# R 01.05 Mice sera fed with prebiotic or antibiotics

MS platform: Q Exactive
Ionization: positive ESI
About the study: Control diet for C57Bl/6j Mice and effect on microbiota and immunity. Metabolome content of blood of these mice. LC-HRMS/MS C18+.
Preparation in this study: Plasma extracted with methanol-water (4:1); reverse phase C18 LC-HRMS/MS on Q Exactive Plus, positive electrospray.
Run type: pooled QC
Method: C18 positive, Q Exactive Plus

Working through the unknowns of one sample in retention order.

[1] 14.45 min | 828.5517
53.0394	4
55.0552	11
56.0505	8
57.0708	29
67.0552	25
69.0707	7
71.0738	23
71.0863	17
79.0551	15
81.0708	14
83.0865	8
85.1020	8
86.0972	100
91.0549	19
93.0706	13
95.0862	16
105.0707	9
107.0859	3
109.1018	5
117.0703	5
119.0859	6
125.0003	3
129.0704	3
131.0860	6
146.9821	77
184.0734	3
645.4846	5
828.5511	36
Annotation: Likely the lipid PC 38:6 (C46H80NO8P, [M+Na]+).
Peak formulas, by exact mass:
- 828.5511 C46H80NNaO8P+ precursor
- 146.9821 C2H5NaO4P+
- 131.0860 C10H11+
- 119.0859 C9H11+
- 117.0703 C9H9+
- 109.1018 C8H13+
- 105.0707 C8H9+
- 95.0862 C7H11+
- 93.0706 C7H9+
- 91.0549 C7H7+
- 86.0972 C5H12N+
- 85.1020 C6H13+
- 83.0865 C6H11+
- 81.0708 C6H9+
- 79.0551 C6H7+
- 71.0863 C5H11+
- 69.0707 C5H9+
- 67.0552 C5H7+
- 57.0708 C4H9+
- 56.0505 C3H6N+
- 55.0552 C4H7+
- 53.0394 C4H5+

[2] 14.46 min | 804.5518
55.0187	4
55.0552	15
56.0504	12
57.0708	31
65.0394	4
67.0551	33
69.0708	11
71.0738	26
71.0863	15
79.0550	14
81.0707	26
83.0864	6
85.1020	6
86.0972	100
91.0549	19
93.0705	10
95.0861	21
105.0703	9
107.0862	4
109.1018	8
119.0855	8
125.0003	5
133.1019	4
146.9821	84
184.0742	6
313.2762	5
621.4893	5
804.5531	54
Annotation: Likely formula C44H80NO8P ([M+Na]+, ion C44H80NNaO8P+). Likely class: Glycerophospholipids.
Peak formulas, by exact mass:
- 804.5531 C44H80NNaO8P+ precursor
- 313.2762 C19H37O3+
- 146.9821 C2H5NaO4P+
- 119.0855 C9H11+
- 109.1018 C8H13+
- 105.0703 C8H9+
- 95.0861 C7H11+
- 93.0705 C7H9+
- 91.0549 C7H7+
- 86.0972 C5H12N+
- 85.1020 C6H13+
- 83.0864 C6H11+
- 81.0707 C6H9+
- 79.0550 C6H7+
- 71.0863 C5H11+
- 69.0708 C5H9+
- 67.0551 C5H7+
- 57.0708 C4H9+
- 56.0504 C3H6N+
- 55.0552 C4H7+

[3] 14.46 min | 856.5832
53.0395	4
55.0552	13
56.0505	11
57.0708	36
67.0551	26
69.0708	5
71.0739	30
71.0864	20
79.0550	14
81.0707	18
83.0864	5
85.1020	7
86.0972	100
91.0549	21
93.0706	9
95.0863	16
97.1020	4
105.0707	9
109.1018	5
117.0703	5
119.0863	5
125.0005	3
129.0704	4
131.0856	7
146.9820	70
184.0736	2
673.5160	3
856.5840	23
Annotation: Likely the lipid PC 40:6 (C48H84NO8P, [M+Na]+).
Peak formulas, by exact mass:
- 856.5840 C48H84NNaO8P+ precursor
- 146.9820 C2H5NaO4P+
- 131.0856 C10H11+
- 119.0863 C9H11+
- 117.0703 C9H9+
- 109.1018 C8H13+
- 105.0707 C8H9+
- 97.1020 C7H13+
- 95.0863 C7H11+
- 93.0706 C7H9+
- 91.0549 C7H7+
- 86.0972 C5H12N+
- 85.1020 C6H13+
- 83.0864 C6H11+
- 81.0707 C6H9+
- 79.0550 C6H7+
- 71.0864 C5H11+
- 69.0708 C5H9+
- 67.0551 C5H7+
- 57.0708 C4H9+
- 56.0505 C3H6N+
- 55.0552 C4H7+
- 53.0395 C4H5+

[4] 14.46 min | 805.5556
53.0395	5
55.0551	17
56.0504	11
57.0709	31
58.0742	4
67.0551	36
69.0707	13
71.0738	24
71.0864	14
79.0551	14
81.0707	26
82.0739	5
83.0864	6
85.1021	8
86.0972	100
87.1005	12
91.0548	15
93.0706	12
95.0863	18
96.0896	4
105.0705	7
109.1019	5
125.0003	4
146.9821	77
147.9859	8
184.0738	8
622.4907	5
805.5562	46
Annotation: Likely the lipid PC 36:4 (C44H80NO8P, [M+Na]+). The selected precursor is its M+1 isotope peak.

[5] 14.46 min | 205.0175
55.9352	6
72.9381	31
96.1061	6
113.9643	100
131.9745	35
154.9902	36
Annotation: Likely inorganic or metal-containing ion.

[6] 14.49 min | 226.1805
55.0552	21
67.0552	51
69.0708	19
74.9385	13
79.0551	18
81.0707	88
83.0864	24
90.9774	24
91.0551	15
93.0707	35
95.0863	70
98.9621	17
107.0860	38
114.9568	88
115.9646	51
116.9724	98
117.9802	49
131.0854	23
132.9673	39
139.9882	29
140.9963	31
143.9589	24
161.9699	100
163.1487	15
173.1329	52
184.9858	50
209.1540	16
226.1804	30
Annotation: The ion is C13H24NO2+. This scan alone may not settle the call. Some main peaks are unassigned, so the spectrum may be mixed.

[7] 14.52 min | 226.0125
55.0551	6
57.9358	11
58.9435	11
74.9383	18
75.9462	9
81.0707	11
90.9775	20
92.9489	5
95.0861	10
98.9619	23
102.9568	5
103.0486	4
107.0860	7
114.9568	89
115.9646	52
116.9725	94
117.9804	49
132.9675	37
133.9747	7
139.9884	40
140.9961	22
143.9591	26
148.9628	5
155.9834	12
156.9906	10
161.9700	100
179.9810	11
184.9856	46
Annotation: Likely inorganic or metal-containing ion.

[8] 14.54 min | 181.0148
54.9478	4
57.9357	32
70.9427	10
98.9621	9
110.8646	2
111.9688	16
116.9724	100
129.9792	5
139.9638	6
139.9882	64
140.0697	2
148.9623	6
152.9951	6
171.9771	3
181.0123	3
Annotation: Likely inorganic or metal-containing ion.

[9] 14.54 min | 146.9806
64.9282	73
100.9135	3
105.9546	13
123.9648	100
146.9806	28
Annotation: Likely inorganic or metal-containing ion.

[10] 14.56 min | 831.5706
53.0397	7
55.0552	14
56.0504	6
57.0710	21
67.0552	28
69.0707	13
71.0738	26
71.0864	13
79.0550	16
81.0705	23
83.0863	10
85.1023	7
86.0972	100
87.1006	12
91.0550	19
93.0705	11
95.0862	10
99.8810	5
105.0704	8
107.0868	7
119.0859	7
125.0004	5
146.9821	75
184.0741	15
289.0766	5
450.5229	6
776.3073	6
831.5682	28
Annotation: Tentatively the lipid PC 38:5 (C46H82NO8P, [M+Na]+). The selected precursor is its M+1 isotope peak.

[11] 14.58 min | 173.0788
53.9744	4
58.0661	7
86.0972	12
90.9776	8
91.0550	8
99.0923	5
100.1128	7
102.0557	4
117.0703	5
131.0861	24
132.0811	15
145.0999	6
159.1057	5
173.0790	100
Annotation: By mass alone: 102.0557 C4H8NO2+, 99.0923 C5H11N2+.

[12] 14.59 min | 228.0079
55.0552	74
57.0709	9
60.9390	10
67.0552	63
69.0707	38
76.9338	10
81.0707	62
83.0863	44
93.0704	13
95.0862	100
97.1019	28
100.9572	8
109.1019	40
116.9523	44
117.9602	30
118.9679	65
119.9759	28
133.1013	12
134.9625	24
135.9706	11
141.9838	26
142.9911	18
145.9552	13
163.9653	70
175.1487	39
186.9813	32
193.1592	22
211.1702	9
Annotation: Likely inorganic or metal-containing ion. This scan alone may not settle the call.

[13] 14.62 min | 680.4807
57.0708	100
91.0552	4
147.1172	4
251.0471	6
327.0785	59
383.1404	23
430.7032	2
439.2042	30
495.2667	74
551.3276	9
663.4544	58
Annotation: Likely Tris(2,4-di-tert-butylphenyl)phosphate, CC(C)(C)c1ccc(OP(=O)(Oc2ccc(C(C)(C)C)cc2C(C)(C)C)Oc2ccc(C(C)(C)C)cc2C(C)(C)C)c(C(C)(C)C)c1 (C42H63O4P, [M+NH4]+).
Structure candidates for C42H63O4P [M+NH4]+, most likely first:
- Tris(2,4-di-tert-butylphenyl)phosphate, CC(C)(C)c1ccc(OP(=O)(Oc2ccc(C(C)(C)C)cc2C(C)(C)C)Oc2ccc(C(C)(C)C)cc2C(C)(C)C)c(C(C)(C)C)c1 (73%)
- none of these (27%)
Peak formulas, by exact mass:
- 495.2667 C30H40O4P+
- 439.2042 C26H32O4P+
- 147.1172 C11H15+
- 91.0552 C7H7+
- 57.0708 C4H9+ (*C(C)(C)C)

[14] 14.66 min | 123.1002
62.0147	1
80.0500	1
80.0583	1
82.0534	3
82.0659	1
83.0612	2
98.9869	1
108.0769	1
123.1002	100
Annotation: Unassigned.

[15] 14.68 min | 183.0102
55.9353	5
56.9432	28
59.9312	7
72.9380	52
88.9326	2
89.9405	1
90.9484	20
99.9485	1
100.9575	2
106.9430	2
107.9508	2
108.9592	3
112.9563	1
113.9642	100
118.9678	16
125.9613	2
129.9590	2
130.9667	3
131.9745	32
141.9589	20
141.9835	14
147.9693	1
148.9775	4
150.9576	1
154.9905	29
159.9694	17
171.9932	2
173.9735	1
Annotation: Likely inorganic or metal-containing ion.

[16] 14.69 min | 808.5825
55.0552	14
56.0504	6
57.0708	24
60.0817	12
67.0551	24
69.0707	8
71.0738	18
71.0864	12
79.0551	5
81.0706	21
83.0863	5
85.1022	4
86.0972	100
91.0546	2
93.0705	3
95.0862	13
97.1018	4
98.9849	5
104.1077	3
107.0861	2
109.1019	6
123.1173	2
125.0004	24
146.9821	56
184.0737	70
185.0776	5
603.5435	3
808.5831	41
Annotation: Ion formula probably C44H84NNaO8P+.
Peak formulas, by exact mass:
- 808.5831 C44H84NNaO8P+ precursor
- 146.9821 C2H5NaO4P+
- 109.1019 C8H13+
- 97.1018 C7H13+
- 95.0862 C7H11+
- 86.0972 C5H12N+
- 83.0863 C6H11+
- 81.0706 C6H9+
- 79.0551 C6H7+
- 71.0864 C5H11+
- 69.0707 C5H9+
- 67.0551 C5H7+
- 60.0817 C3H10N+
- 57.0708 C4H9+
- 56.0504 C3H6N+
- 55.0552 C4H7+

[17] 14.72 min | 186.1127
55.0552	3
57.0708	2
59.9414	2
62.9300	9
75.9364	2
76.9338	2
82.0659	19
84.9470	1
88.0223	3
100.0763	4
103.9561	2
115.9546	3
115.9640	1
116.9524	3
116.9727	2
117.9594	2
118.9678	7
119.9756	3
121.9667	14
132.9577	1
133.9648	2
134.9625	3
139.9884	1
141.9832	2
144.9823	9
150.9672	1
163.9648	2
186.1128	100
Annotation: Likely inorganic or metal-containing ion. This scan alone may not settle the call.

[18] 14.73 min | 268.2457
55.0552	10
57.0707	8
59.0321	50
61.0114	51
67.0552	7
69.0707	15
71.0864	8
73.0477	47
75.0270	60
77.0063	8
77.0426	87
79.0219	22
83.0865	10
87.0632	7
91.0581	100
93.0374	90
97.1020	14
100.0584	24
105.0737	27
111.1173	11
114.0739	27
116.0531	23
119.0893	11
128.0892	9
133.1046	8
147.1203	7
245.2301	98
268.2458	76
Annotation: By mass alone: 67.0552 C5H7+, 57.0707 C4H9+, 55.0552 C4H7+.

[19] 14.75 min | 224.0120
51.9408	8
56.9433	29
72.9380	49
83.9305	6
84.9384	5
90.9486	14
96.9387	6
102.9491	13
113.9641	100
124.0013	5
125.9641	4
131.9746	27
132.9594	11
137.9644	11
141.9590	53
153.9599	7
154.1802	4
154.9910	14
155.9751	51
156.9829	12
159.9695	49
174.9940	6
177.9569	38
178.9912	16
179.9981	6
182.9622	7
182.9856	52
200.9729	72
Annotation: Likely inorganic or metal-containing ion.
